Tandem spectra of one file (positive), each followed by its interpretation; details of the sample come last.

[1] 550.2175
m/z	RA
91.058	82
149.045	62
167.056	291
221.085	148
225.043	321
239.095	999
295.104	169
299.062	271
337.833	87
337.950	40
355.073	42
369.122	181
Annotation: Reads as siloxane background ion. Confidence 0.95. RT 0.2 min.

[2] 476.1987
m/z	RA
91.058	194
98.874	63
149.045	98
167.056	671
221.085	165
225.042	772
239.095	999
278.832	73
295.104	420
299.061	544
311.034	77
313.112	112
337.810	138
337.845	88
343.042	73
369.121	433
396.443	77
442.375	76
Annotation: Reads as siloxane background ion. Confidence 0.95. RT 0.2 min.

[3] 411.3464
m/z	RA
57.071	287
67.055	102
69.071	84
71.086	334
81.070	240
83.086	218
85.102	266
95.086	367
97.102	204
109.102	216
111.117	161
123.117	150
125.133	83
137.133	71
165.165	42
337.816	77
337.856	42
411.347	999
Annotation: Best ion formula, uncertain: C25H47O4+. RT 0.9 min.
Annotated peaks: 411.347 C25H47O4+ precursor; 137.133 C10H17+; 125.133 C9H17+; 123.117 C9H15+; 111.117 C8H15+; 109.102 C8H13+; 97.102 C7H13+; 95.086 C7H11+; 85.102 C6H13+; 83.086 C6H11+; 81.070 C6H9+; 71.086 C5H11+; 69.071 C5H9+; 57.071 C4H9+

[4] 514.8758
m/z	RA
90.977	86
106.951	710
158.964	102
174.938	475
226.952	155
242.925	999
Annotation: Reads as inorganic or metal-containing ion. Confidence 0.80. RT 1.8 min.

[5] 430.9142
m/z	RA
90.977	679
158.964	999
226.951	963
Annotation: Reads as inorganic or metal-containing ion. Confidence 0.80. RT 1.8 min.

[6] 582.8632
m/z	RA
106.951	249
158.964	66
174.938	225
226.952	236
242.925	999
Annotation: Reads as inorganic or metal-containing ion. Confidence 0.80. RT 1.8 min.

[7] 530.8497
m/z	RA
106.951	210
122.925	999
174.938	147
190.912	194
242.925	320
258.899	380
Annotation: Reads as inorganic or metal-containing ion. Confidence 0.80. RT 1.8 min.

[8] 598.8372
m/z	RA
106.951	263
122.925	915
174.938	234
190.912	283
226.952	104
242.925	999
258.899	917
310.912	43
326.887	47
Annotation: Reads as inorganic or metal-containing ion. Confidence 0.80. RT 1.8 min.

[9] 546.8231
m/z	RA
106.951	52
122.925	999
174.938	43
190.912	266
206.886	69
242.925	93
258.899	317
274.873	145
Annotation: Reads as inorganic or metal-containing ion. Confidence 0.80. RT 1.8 min.

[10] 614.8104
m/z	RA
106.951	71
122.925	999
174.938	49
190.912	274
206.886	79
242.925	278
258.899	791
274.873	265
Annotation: Reads as inorganic or metal-containing ion. Confidence 0.80. RT 1.8 min.

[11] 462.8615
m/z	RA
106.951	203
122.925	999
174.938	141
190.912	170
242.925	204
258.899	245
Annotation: Reads as inorganic or metal-containing ion. Confidence 0.80. RT 1.8 min.

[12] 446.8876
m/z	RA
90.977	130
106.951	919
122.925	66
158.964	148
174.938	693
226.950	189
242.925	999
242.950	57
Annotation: Reads as inorganic or metal-containing ion. Confidence 0.80. RT 1.8 min.

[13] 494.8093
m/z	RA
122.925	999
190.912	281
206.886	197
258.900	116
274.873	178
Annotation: Reads as inorganic or metal-containing ion. Confidence 0.80. RT 1.8 min.

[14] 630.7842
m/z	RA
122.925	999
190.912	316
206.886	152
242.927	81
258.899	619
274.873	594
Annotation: Reads as inorganic or metal-containing ion. Confidence 0.80. RT 1.8 min.

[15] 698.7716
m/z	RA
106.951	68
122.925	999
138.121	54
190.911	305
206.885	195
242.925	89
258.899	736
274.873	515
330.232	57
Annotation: Reads as inorganic or metal-containing ion. Confidence 0.80. RT 1.8 min.

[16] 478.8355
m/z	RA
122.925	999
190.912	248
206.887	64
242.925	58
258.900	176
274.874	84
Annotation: Reads as inorganic or metal-containing ion. Confidence 0.80. RT 1.8 min.

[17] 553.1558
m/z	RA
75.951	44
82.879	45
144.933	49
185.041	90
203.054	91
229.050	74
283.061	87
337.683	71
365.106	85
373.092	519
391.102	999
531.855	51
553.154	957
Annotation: Best ion formula, uncertain: C25H29O14+. Confidence 0.65. RT 1.9 min.
Annotated peaks: 553.154 C25H29O14+ precursor; 391.102 C19H19O9+; 373.092 C19H17O8+; 283.061 C16H11O5+; 229.050 C13H9O4+

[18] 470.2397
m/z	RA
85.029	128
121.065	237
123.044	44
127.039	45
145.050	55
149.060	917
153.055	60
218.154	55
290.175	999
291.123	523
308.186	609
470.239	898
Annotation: Tentative formulas, best first: C23H36NO9+ (score 0.21, explains 88%). Neutral losses: C6H10O5 to 308.186, C6H12O6 to 290.175. Low-mass fragments fit 153.055 C8H9O3+, 145.050 C6H9O4+, 121.065 C8H9O+. RT 1.9 min.

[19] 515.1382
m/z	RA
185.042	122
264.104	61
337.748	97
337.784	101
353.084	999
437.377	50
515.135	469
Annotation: Likely formula C20H28O14 ([M+Na]+, ion C20H28NaO14+). Another ion of the same compound would help confirm this. Confidence 0.76. RT 1.9 min.
Annotated peaks: 515.135 C20H28NaO14+ precursor; 353.084 C14H18NaO9+; 185.042 C6H10NaO5+

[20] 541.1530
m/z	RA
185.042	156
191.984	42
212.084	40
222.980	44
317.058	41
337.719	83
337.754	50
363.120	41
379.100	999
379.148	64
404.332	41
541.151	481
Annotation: Likely formula C22H30O14 ([M+Na]+, ion C22H30NaO14+). Confidence 0.71. RT 2.6 min.
Annotated peaks: 541.151 C22H30NaO14+ precursor; 379.100 C16H20NaO9+; 185.042 C6H10NaO5+

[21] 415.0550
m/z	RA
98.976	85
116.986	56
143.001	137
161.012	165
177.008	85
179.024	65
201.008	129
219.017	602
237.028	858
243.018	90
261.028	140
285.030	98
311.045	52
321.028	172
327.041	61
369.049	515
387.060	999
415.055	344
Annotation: Reads as metal adduct ion. Confidence 0.83. RT 2.7 min.

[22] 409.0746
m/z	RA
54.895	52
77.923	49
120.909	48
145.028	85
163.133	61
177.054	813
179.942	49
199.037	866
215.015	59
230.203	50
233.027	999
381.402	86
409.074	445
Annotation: Likely O-Feruloylgalactaric acid, COc1cc(C=CC(=O)OC(C(=O)O)C(O)C(O)C(O)C(=O)O)ccc1O (C16H18O11, [M+Na]+). Class: Organooxygen compounds. Confidence 0.82. RT 3.4 min.
Possible structures for C16H18O11 [M+Na]+ (probability): O-Feruloylgalactaric acid, COc1cc(C=CC(=O)OC(C(=O)O)C(O)C(O)C(O)C(=O)O)ccc1O (0.82); other (0.18)
Annotated peaks: 409.074 C16H18NaO11+ precursor; 233.027 C6H10NaO8+; 199.037 C10H8NaO3+; 177.054 C10H9O3+ feruloyl acylium; 145.028 C9H5O2+

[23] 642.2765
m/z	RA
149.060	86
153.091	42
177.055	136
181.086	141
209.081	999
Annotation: Likely formula C30H40O14 ([M+NH4]+, ion C30H44NO14+). Confidence 0.89. RT 3.6 min.
Annotated peaks: 209.081 C11H13O4+; 181.086 C10H13O3+; 177.055 C10H9O3+; 153.091 C9H13O2+; 149.060 C9H9O2+

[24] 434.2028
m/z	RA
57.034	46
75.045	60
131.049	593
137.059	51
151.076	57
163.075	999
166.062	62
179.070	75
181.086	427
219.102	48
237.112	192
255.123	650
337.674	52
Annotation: Tentatively COc1cc(C=CCO)ccc1OC(CO)COC1OC(CO)C(O)C(O)C1O or a related isomer (C19H28O10, [M+NH4]+). Confidence 0.52. RT 3.6 min.
Possible structures for C19H28O10 [M+NH4]+ (probability): COc1cc(C=CCO)ccc1OC(CO)COC1OC(CO)C(O)C(O)C1O (0.28); COc1cc(C=CCOC(CO)COC2OC(CO)C(O)C(O)C2O)ccc1O (0.13); other (0.59)
Annotated peaks: 255.123 C13H19O5+; 237.112 C13H17O4+; 219.102 C13H15O3+; 181.086 C10H13O3+; 179.070 C10H11O3+; 163.075 C10H11O2+; 151.076 C9H11O2+; 137.059 C8H9O2+; 131.049 C9H7O+; 75.045 C3H7O2+; 57.034 C3H5O+

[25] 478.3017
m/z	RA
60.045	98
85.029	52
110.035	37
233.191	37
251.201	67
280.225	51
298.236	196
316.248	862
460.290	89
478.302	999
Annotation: Best ion formula, uncertain: C23H44NO9+. Confidence 0.90. RT 3.7 min.
Annotated peaks: 478.302 C23H44NO9+ precursor; 460.290 C23H42NO8+ (H2O lost); 316.248 C17H34NO4+; 251.201 C16H27O2+; 233.191 C16H25O+; 85.029 C4H5O2+; 60.045 C2H6NO+

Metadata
Species: Rohdea japonica
Instrument: Orbitrap Fusion
Run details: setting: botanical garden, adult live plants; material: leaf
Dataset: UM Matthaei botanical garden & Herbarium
